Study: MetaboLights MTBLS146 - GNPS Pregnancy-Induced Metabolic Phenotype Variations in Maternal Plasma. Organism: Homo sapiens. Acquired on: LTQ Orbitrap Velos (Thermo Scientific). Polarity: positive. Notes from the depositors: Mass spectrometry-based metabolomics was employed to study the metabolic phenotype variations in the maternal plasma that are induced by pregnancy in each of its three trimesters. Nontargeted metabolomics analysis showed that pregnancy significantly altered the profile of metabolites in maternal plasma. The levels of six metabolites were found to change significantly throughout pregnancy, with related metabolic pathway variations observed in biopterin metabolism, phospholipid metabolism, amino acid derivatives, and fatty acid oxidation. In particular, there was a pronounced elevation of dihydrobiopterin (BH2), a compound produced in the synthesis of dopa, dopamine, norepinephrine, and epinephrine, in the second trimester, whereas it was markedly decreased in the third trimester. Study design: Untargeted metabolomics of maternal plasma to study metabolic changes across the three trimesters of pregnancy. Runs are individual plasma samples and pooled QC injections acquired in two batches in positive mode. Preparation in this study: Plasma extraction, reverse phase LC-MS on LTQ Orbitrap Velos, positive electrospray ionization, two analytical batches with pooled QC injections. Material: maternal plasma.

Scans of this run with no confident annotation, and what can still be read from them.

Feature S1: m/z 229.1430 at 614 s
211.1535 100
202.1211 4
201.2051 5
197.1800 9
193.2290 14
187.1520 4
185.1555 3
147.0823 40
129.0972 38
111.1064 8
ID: Ion formula probably C12H21O4+. A better scan would help confirm this. Much of the strong signal is not assigned to this ion.

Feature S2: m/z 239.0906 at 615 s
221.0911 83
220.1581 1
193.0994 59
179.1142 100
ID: Ion formula C12H15O5+; adduct and structure open. A better scan would help confirm this. Much of the strong signal is not assigned to this ion.

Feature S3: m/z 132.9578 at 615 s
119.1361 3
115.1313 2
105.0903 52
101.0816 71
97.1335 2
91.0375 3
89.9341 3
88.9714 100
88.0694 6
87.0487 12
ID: Reads as inorganic or metal-containing ion. A better scan would help confirm this. Confidence 0.69.

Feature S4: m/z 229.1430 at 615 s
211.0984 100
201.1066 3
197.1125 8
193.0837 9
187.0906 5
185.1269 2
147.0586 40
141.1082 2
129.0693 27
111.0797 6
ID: Ion formula C12H21O4+; adduct and structure open. A better scan would help confirm this. Much of the strong signal is not assigned to this ion.

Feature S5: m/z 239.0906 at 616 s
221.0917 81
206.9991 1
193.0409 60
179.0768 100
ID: Ion formula probably C12H15O5+. A better scan would help confirm this. Much of the strong signal is not assigned to this ion.

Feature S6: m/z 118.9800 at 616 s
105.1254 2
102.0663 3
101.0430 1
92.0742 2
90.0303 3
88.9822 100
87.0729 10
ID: Reads as inorganic or metal-containing ion. Confidence 0.80.

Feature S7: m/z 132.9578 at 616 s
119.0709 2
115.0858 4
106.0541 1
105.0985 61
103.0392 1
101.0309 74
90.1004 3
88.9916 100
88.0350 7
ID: Reads as inorganic or metal-containing ion. A better scan would help confirm this. Confidence 0.69.

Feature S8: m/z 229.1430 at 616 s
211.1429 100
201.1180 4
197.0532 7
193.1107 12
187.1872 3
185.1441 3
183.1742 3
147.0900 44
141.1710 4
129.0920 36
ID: Ion formula probably C12H21O4+. A better scan would help confirm this. Much of the strong signal is not assigned to this ion.

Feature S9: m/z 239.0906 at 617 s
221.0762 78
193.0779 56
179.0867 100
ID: Ion formula probably C12H15O5+. A better scan would help confirm this. Much of the strong signal is not assigned to this ion.

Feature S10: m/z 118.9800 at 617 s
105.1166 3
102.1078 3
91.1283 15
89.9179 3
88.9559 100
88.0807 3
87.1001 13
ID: Reads as inorganic or metal-containing ion. A better scan would help confirm this. Confidence 0.78.

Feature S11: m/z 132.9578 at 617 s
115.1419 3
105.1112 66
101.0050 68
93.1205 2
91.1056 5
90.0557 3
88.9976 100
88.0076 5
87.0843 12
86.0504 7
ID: Reads as inorganic or metal-containing ion. A better scan would help confirm this. Confidence 0.65.

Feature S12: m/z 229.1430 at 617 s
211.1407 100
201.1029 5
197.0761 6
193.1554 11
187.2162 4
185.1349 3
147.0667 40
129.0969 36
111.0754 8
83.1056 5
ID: Ion formula probably C12H21O4+. A better scan would help confirm this. Much of the strong signal is not assigned to this ion.

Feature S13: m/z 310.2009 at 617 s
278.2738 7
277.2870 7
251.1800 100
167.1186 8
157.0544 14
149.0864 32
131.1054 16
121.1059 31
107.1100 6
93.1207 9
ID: Ion formula probably C15H29NNaO4+. Another ion of the same compound would help confirm this. Much of the strong signal is not assigned to this ion.

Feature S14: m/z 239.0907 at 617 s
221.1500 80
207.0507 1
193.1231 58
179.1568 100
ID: Ion formula probably C12H15O5+. A better scan would help confirm this. Much of the strong signal is not assigned to this ion.

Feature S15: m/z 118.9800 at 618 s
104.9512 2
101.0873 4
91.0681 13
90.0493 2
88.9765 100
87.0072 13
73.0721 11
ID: Reads as inorganic or metal-containing ion. A better scan would help confirm this. Confidence 0.78.
